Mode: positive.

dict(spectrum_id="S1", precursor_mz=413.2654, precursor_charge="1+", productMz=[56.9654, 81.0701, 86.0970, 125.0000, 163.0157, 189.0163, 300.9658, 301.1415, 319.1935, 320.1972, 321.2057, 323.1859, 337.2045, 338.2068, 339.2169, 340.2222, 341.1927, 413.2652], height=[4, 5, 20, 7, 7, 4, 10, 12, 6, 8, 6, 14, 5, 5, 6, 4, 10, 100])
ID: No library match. No confident formula. Small ions: 86.0970 C5H12N+, 81.0701 C6H9+. It comes off at 542 s. Collision energy 40.

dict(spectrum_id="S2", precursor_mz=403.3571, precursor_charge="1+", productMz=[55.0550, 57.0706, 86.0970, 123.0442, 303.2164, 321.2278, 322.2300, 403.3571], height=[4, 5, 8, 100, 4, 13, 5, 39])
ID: Ion C27H47O2+, likely [M+H]+ of C27H46O2; structure open. It comes off at 542 s. Collision energy 40.
Peaks: 403.3571 = C27H47O2+ precursor | 123.0442 = C7H7O2+ | 57.0706 = C4H9+ | 55.0550 = C4H7+

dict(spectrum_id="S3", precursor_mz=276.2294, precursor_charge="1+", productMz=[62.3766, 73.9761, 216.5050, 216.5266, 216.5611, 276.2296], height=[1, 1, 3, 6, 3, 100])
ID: Composition C16H31NNaO+; not identified further. Another ion of the same compound would help confirm this. It comes off at 542 s. Collision energy 40.

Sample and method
Species: Triticum aestivum
Mass spectrometer: Thermo Q Exactive HF-X Orbitrap
Method: positive polarity, C18
Material: grain
Strain: Zhengmai 7698
Extract: 80% methanol
Sample: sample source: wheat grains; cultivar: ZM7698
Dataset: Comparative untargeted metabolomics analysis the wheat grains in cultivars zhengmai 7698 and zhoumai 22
